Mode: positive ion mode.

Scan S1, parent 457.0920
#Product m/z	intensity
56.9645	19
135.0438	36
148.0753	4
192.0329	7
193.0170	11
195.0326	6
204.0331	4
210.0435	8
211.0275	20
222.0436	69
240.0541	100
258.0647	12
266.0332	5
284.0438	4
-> Tentative formulas, best first: C18H21N2O10S+ (89% of fragment height). Top candidate: [M+H]+ of C18H20N2O10S. If C18H21N2O10S+: assigned ions: 266.0332 C8H12NO7S+, 240.0541 C7H14NO6S+, 222.0436 C7H12NO5S+, 211.0275 C6H11O6S+, 210.0435 C6H12NO5S+, 195.0326 C6H11O5S+, 193.0170 C6H9O5S+, 192.0329 C6H10NO4S+, 135.0438 C8H7O2+. CE 50.

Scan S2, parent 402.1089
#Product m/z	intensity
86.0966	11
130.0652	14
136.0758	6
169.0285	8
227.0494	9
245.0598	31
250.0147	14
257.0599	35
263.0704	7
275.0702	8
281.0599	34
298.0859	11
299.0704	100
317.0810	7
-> Fragments with one fitting formula: 136.0758 C8H10NO+, 130.0652 C9H8N+, 86.0966 C5H12N+. CE 40.

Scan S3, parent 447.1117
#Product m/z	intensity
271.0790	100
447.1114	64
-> Best ion formula, uncertain: C16H24NaO13+. CE 15.
Peak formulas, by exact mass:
447.1114 C16H24NaO13+ precursor
271.0790 C10H16NaO7+

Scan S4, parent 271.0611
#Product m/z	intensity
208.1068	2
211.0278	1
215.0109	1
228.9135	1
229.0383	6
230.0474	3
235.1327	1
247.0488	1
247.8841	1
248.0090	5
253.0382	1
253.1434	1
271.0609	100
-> Likely iron adduct ion: FeC9H17N3O3+. CE 10.

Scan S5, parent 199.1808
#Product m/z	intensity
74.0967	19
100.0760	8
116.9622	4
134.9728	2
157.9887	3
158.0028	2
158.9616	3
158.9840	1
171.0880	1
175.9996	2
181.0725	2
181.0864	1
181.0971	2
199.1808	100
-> Best ion formula, uncertain: C11H23N2O+. CE 10.
Peak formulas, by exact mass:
199.1808 C11H23N2O+ precursor
100.0760 C5H10NO+ (C6H13N lost)
74.0967 C4H12N+
Ranked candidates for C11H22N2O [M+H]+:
3-cyclohexyl-1,1-diethylurea, CCN(CC)C(=O)NC1CCCCC1 30%
other 70%

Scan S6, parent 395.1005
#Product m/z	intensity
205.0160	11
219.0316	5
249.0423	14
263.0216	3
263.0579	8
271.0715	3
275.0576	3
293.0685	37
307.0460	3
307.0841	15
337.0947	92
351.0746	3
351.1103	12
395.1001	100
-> Likely iron adduct ion: FeC14H27O9+. A better scan would help confirm this. CE 30.

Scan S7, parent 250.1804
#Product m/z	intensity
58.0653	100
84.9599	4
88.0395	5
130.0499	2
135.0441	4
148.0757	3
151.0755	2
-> [M+H]+ of C15H23NO2; best candidate, uncertain: N,O-Desmethyltramadol, CN(C)CC1CCCCC1(O)c1cccc(O)c1. CE 30.
Peak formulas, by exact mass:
88.0395 C3H6NO2+
58.0653 C3H8N+
Ranked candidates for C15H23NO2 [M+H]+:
N,O-Desmethyltramadol, CN(C)CC1CCCCC1(O)c1cccc(O)c1 69%
other 31%

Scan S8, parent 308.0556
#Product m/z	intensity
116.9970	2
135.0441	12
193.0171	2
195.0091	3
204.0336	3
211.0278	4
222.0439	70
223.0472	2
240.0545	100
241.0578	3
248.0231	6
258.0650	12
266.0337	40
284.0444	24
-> Likely metal adduct ion. CE 30.

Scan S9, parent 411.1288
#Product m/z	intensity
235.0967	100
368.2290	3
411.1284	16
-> Best ion formula, uncertain: C19H23O10+. CE 20.
Peak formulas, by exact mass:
411.1284 C19H23O10+ precursor
235.0967 C13H15O4+

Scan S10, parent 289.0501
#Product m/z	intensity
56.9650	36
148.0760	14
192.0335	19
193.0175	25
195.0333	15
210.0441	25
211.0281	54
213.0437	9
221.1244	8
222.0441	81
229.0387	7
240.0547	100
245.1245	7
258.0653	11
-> Likely calcium adduct ion: CaC12H13N2O4+. CE 40.

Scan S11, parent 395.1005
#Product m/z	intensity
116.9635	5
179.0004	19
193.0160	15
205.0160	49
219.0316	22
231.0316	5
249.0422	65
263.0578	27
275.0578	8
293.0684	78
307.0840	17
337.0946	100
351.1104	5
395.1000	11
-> Best ion formula, uncertain: C22H16N2NaO4+. A better scan would help confirm this. CE 40.
Peak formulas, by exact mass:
395.1000 C22H16N2NaO4+ precursor
351.1104 C21H16N2NaO2+ (CO2 lost)
337.0946 C20H14N2NaO2+ (C2H2O2 lost)
307.0840 C19H12N2NaO+ (C3H4O3 lost)
293.0684 C18H10N2NaO+

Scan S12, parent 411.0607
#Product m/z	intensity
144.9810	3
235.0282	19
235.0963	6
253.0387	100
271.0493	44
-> Likely metal adduct ion. CE 40.

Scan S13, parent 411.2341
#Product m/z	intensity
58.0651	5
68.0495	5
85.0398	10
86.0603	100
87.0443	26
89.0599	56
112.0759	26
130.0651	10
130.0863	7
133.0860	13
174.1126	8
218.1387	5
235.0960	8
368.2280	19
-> Mass differences fit HNCO to 368.2280. Tentative formulas, best first: C17H35N2O9+ (90% of fragment height). If C17H35N2O9+: main product ions: 368.2280 C16H34NO8+, 218.1387 C10H20NO4+, 174.1126 C8H16NO3+, 133.0860 C6H13O3+, 130.0863 C6H12NO2+, 130.0651 C9H8N+, 112.0759 C6H10NO+, 89.0599 C4H9O2+, 87.0443 C4H7O2+, 86.0603 C4H8NO+, 85.0398 C3H5N2O+, 68.0495 C4H6N+, 58.0651 C3H8N+. CE 40.

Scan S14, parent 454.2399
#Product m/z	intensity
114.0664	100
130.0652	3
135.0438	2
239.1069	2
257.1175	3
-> Fragments with one fitting formula: 114.0664 C4H8N3O+. Tentative formulas, best first: C18H36N3O10+ (90% of fragment height). CE 40.

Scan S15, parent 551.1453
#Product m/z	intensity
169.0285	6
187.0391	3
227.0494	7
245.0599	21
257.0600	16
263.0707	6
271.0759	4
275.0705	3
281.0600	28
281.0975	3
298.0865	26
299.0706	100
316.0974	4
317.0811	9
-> Tentative formulas, best first: C31H23N2O8+ (97% of fragment height). CE 40.

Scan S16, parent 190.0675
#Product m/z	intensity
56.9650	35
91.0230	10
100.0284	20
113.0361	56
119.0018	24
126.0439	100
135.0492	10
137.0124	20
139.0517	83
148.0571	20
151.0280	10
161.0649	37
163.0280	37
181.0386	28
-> Mass differences fit C2H2O to 148.0571. CE 40.

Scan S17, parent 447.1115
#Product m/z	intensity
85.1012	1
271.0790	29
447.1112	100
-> Best ion formula, uncertain: C16H24NaO13+. CE 10.
Peak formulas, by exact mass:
447.1112 C16H24NaO13+ precursor
271.0790 C10H16NaO7+

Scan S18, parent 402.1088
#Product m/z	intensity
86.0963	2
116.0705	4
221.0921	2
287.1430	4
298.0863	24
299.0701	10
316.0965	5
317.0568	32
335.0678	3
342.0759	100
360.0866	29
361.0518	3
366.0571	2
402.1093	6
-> Tentative formulas, best first: C22H16N3O5+ (80% of fragment height). Top candidate: [M+H]+ of C22H15N3O5. If C22H16N3O5+: fragment formulas: 360.0866 C21H14NO5+, 342.0759 C21H12NO4+, 316.0965 C20H14NO3+, 299.0701 C20H11O3+, 298.0863 C20H12NO2+. CE 15.

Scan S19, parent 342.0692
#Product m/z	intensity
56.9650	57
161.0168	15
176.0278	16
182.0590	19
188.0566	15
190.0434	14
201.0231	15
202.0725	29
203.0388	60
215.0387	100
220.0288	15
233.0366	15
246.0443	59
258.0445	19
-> Not annotated. CE 80.

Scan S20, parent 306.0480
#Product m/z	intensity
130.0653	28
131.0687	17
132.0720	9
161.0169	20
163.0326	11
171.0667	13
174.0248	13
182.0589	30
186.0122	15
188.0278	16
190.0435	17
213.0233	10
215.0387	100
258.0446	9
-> Ion C12H12N5OS2+, likely [M+H]+ of C12H11N5OS2; structure open. A better scan would help confirm this. CE 80.
Peak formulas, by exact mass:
258.0446 C11H8N5OS+ (CH4S lost)
215.0387 C10H7N4S+ (C2H5NOS lost)
190.0435 C9H8N3S+
188.0278 C9H6N3S+
182.0589 C10H6N4+•
174.0248 C9H6N2S+•
171.0667 C9H7N4+
163.0326 C8H7N2S+
161.0169 C8H5N2S+
130.0653 C9H8N+

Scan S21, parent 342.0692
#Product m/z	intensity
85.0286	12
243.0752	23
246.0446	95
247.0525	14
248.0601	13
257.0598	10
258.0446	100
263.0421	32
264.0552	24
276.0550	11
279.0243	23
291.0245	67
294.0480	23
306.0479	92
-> Mass differences fit 2 H2O to 306.0479. Fragments with one fitting formula: 85.0286 C4H5O2+. CE 40.

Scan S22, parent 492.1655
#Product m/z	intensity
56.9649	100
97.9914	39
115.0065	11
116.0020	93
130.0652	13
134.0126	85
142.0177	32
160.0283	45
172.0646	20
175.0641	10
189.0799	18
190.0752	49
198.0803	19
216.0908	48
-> Likely calcium adduct ion: CaC17H37O11Cl+. CE 80.

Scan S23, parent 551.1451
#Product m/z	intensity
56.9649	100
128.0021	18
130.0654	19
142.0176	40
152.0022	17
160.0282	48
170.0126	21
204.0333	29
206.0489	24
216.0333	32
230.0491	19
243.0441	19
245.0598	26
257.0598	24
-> Fragments with one fitting formula: 130.0654 C9H8N+. CE 80.

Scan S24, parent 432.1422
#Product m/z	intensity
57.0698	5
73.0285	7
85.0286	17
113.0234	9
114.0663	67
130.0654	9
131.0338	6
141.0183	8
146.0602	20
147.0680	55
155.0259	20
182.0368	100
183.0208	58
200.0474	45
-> Likely siloxane background ion. A better scan would help confirm this. CE 50.

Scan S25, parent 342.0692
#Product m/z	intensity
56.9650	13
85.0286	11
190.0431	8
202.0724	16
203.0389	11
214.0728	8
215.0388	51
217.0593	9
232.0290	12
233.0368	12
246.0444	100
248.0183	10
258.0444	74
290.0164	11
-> Fragments with one fitting formula: 85.0286 C4H5O2+. CE 60.

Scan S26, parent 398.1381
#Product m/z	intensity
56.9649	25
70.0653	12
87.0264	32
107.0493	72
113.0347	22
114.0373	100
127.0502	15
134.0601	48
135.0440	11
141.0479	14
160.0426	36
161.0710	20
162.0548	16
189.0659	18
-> Ion C17H24N3O6S+, likely [M+H]+ of C17H23N3O6S; structure open. CE 60.
Peak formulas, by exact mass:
189.0659 C10H9N2O2+
162.0548 C9H8NO2+
161.0710 C9H9N2O+
160.0426 C6H10NO2S+
141.0479 C6H9N2S+
135.0440 C8H7O2+
134.0601 C8H8NO+
127.0502 C5H7N2O2+
114.0373 C5H8NS+
113.0347 C4H5N2O2+
107.0493 C7H7O+
87.0264 C4H7S+
70.0653 C4H8N+

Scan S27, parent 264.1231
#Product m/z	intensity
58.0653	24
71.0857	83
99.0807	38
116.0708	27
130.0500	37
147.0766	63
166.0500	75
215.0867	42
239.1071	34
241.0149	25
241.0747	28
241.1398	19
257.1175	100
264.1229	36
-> Fragments with one fitting formula: 130.0500 C5H8NO3+, 116.0708 C5H10NO2+, 99.0807 C6H11O+, 71.0857 C5H11+, 58.0653 C3H8N+. CE 20.

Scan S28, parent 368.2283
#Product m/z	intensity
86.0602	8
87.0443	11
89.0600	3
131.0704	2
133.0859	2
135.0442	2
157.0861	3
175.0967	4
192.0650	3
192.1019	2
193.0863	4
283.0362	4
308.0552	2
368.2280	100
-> [M+CH3CN+H]+ of C14H30O8; a weak lead is heptaethylene glycol, OCCOCCOCCOCCOCCOCCOCCO or something close to it. This ion alone may not settle the call. CE 20.
Peak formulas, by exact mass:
368.2280 C16H34NO8+ precursor
193.0863 C11H13O3+
192.1019 C11H14NO2+
192.0650 C10H10NO3+
175.0967 C8H15O4+
157.0861 C8H13O3+
135.0442 C8H7O2+
133.0859 C6H13O3+
131.0704 C6H11O3+
89.0600 C4H9O2+
87.0443 C4H7O2+
86.0602 C4H8NO+

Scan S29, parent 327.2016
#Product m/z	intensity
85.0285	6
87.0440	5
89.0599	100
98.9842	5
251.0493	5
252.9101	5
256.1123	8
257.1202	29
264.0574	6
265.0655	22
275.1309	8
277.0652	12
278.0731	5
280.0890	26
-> [M+H]+ of C14H30O8; best candidate, uncertain: heptaethylene glycol, OCCOCCOCCOCCOCCOCCOCCO. Class: Organooxygen compounds. CE 50.
Peak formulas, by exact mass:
89.0599 C4H9O2+
87.0440 C4H7O2+
85.0285 C4H5O2+
Ranked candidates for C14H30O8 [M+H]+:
heptaethylene glycol, OCCOCCOCCOCCOCCOCCOCCO 62%
CCOC(O)COCCOCCOCCOCCOCCO 3%
other 35%

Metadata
Species named by the depositors: Homo sapiens
Title: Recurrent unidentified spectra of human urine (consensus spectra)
